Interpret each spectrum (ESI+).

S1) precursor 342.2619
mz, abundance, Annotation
95.0850, 27, C7H11+
97.1006, 14, C7H13+
107.0851, 22, C8H11+
109.1008, 73, C8H13+
111.0436, 11, C6H7O2+
115.0749, 24, C6H11O2+
121.1010, 24, C9H13+
123.1164, 35, C9H15+
125.0956, 54, C8H13O+
125.1317, 13, C9H17+
127.0749, 27, C7H11O2+
127.1110, 12, C8H15O+
135.1165, 15, C10H15+
137.0960, 10, C9H13O+
137.1323, 14, C10H17+
139.1113, 10, C9H15O+
143.1062, 28, C8H15O2+
149.0594, 32, C9H9O2+
149.1323, 19, C11H17+
150.0626, 22, 
152.1427, 11, C10H18N+
153.0907, 29, C9H13O2+
165.1636, 42, C12H21+
171.1014, 18, C9H15O3+
177.1634, 11, C13H21+
205.1947, 29, C15H25+
208.2059, 16, C14H26N+
219.1013, 48, 
220.1045, 88, 
232.2051, 27, C16H26N+
254.2474, 21, C16H32NO+ loss of C3H4O3
260.2004, 13, C17H26NO+ loss of C2H10O3
264.2320, 19, C17H30NO+ loss of C2H6O3
310.2368, 42, C18H32NO3+ loss of CH4O
324.2548, 10, 
342.2639, 100, C19H36NO4+ precursor
-> Ion formula probably C19H36NO4+. Observed at 717 s.

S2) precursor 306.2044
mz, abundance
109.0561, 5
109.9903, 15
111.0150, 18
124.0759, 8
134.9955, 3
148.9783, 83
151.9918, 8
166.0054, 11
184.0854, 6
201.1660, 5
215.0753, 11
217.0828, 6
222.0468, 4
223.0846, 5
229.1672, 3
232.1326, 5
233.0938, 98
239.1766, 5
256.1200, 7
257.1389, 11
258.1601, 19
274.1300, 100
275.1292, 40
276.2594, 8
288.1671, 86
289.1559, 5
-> Ion formula probably C18H28NO3+. Some main peaks are unassigned, so the spectrum may be mixed. Observed at 732 s.

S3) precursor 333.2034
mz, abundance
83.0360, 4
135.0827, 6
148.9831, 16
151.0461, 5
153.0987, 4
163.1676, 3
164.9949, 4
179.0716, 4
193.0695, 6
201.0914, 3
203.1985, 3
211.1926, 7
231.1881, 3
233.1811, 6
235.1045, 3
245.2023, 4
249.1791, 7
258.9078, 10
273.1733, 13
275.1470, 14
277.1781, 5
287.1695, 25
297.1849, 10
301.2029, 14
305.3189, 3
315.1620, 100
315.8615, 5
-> Ion formula probably C20H29O4+. Some main peaks are unassigned, so the spectrum may be mixed. Observed at 736 s.

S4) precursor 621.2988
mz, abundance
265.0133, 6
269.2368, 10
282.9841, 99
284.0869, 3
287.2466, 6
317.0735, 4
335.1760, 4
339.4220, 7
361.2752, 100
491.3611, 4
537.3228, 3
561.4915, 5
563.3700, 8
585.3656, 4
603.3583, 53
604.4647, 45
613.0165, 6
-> Ion formula probably C29H50O12P+. Observed at 745 s.

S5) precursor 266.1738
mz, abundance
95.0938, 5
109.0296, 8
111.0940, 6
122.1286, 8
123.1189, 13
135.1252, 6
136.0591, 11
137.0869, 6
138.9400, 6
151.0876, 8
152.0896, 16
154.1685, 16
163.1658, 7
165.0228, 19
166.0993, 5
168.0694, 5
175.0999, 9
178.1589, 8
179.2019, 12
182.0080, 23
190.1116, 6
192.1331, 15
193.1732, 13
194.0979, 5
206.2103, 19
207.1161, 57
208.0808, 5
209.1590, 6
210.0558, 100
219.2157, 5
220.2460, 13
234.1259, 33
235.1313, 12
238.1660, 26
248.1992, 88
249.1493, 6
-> Ion formula probably C15H24NO3+. Some main peaks are unassigned, so the spectrum may be mixed. Observed at 752 s.

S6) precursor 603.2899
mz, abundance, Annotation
95.0853, 4, 
98.9838, 7, H4O4P+
119.0851, 4, 
121.1008, 4, 
133.1008, 4, C10H13+
135.1166, 3, 
147.1167, 3, 
155.0101, 61, C3H8O5P+
161.1324, 4, C12H17+
171.1166, 4, 
175.1478, 10, C13H19+
177.1633, 4, 
185.1318, 4, C14H17+
187.1476, 5, C14H19+
189.1633, 19, C14H21+
199.1484, 4, 
201.1631, 3, 
203.1790, 18, C15H23+
213.1647, 3, 
243.0249, 3, 
243.2107, 4, 
245.2264, 11, C18H29+
259.2415, 10, C19H31+
269.2260, 58, C20H29+
287.2362, 100, C20H31O+
317.0627, 10, C9H18O10P+
343.2626, 4, 
361.2730, 33, C23H37O3+
441.2389, 19, C23H38O6P+
603.2928, 4, C29H48O11P+ precursor
-> Ion formula probably C29H48O11P+. Observed at 756 s.

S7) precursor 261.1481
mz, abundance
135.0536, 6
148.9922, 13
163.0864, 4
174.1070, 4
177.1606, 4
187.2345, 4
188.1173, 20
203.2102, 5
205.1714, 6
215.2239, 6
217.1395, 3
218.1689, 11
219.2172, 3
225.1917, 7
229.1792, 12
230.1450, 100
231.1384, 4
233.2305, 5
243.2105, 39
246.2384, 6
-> Ion formula probably C16H21O3+. This scan alone may not settle the call. Some main peaks are unassigned, so the spectrum may be mixed. Observed at 764 s.

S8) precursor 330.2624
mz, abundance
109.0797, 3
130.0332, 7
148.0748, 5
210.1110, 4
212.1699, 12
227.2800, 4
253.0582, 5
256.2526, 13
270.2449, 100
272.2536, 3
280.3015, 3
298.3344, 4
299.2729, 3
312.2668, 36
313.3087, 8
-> Ion formula probably C18H36NO4+. Observed at 808 s.

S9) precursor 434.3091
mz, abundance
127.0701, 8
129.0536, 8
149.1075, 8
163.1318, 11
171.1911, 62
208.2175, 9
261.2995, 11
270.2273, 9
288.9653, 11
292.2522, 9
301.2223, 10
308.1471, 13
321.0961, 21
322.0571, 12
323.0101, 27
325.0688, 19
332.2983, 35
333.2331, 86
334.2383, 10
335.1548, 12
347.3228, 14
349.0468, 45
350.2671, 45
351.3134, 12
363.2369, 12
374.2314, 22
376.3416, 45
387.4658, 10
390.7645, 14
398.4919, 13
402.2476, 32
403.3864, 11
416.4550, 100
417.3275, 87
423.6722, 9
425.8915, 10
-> Fragments with one fitting formula: 163.1318 C8H19O3+, 149.1075 C9H13N2+. Observed at 823 s.

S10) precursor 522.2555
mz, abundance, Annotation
119.0854, 5, C9H11+
120.9657, 59, 
129.0540, 4, 
145.1010, 3, 
145.9973, 7, C2H6NNaO3P+
159.1168, 3, 
164.0079, 79, C2H8NNaO4P+
195.0028, 6, C3H9NaO6P+
201.1629, 3, 
337.2731, 4, C21H37O3+
359.2571, 74, C23H35O3+
381.2390, 90, C23H34NaO3+
399.2507, 5, 
461.2057, 4, C23H35NaO6P+ loss of C2H7NO
479.2154, 100, C23H37NaO7P+ loss of C2H5N
522.2560, 7, C25H42NNaO7P+ precursor
-> Probably LPE 20:5, C25H42NO7P, as [M+Na]+. Observed at 831 s.

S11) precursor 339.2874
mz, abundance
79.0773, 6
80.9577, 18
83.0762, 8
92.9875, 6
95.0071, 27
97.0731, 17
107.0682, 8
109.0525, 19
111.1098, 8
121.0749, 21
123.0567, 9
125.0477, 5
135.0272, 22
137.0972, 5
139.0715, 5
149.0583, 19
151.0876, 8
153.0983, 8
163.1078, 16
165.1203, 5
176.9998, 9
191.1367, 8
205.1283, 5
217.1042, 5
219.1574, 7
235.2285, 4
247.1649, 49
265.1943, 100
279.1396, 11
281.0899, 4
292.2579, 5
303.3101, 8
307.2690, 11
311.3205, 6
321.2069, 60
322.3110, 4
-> Ion formula C21H39O3+; adduct and structure open. This scan alone may not settle the call. Some main peaks are unassigned, so the spectrum may be mixed. Observed at 840 s.

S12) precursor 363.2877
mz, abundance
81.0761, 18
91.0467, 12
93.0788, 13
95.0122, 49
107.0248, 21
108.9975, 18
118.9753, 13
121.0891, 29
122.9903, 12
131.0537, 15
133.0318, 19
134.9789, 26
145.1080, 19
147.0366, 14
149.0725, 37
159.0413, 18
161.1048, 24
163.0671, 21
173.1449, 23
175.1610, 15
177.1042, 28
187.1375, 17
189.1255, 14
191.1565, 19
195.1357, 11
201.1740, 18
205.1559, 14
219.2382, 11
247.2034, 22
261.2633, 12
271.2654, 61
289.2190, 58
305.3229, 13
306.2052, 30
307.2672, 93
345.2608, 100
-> Ion formula C23H39O3+; adduct and structure open. This scan alone may not settle the call. Some main peaks are unassigned, so the spectrum may be mixed. Observed at 856 s.

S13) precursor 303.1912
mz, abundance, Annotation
95.0851, 3, C7H11+
121.1013, 2, C9H13+
135.0797, 6, C9H11O+
139.0740, 2, C8H11O2+
139.1118, 3, C9H15O+
149.0594, 21, C9H9O2+
149.0964, 2, C10H13O+
159.0810, 2, C11H11O+
162.0481, 2, 
163.1115, 3, C11H15O+
165.9799, 2, 
167.9743, 2, 
173.0947, 3, C12H13O+
175.1117, 3, C12H15O+
177.0910, 2, C11H13O2+
177.1293, 2, 
181.1228, 4, 
187.1122, 6, C13H15O+
191.1070, 3, C12H15O2+
201.1272, 9, C14H17O+
205.1215, 2, C13H17O2+ loss of C6H10O
215.1072, 3, C14H15O2+ loss of C5H12O
215.1407, 4, 
219.1011, 5, C13H15O3+ loss of C6H12
229.1196, 3, 
233.1167, 12, C14H17O3+ loss of C5H10
243.1748, 4, C17H23O+ loss of C2H4O2
247.1320, 3, C15H19O3+ loss of C4H8
247.1682, 6, C16H23O2+ loss of C3H4O
251.7727, 2, 
257.1894, 17, C18H25O+ loss of CH2O2
261.2240, 3, 
275.2001, 8, C18H27O2+ loss of CO
285.1839, 8, C19H25O2+ loss of H2O
285.2241, 2, 
303.1934, 100, C19H27O3+ precursor
-> Ion formula probably C19H27O3+. Observed at 874 s.

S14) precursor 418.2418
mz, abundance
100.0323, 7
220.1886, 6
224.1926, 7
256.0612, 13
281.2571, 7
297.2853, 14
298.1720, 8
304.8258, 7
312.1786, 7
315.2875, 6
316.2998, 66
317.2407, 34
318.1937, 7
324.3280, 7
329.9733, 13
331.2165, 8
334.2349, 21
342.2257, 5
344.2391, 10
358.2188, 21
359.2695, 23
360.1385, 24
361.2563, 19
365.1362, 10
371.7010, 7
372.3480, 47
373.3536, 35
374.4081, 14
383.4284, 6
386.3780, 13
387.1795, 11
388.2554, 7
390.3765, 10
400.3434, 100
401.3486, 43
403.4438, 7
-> Ion formula C21H32N5O4+; adduct and structure open. This scan alone may not settle the call. Some main peaks are unassigned, so the spectrum may be mixed. Observed at 894 s.

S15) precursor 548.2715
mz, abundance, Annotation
120.9657, 51, 
145.9975, 6, C2H6NNaO3P+
164.0080, 64, C2H8NNaO4P+
195.0022, 5, C3H9NaO6P+
385.2725, 90, C25H37O3+
407.2545, 96, C25H36NaO3+
425.2657, 5, 
487.2202, 4, C25H37NaO6P+ loss of C2H7NO
505.2308, 100, C25H39NaO7P+ loss of C2H5N
548.2717, 7, C27H44NNaO7P+ precursor
-> Tentatively the lipid LPE 22:6 (C27H44NO7P, [M+Na]+). Observed at 933 s.

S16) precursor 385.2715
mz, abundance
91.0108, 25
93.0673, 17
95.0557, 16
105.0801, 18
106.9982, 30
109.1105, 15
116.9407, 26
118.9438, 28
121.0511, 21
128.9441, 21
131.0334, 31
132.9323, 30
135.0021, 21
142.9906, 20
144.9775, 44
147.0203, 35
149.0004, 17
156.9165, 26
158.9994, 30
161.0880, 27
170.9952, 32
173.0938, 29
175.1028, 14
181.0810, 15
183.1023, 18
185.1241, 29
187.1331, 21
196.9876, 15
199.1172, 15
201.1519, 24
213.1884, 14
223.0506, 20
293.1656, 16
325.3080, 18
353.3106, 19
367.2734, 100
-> Ion formula probably C25H37O3+. Some main peaks are unassigned, so the spectrum may be mixed. Observed at 939 s.

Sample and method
Organism: Homo sapiens
MS platform: LTQ Orbitrap Velos
Study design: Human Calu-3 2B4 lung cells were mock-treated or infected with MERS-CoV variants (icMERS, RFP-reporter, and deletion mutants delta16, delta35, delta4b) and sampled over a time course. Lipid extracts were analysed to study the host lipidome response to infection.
Run details: treatment: MERS-CoV delta35 mutant infection; material: Calu-3 2B4 cells; method: lipidomics, positive mode; time: 0 hours
Project: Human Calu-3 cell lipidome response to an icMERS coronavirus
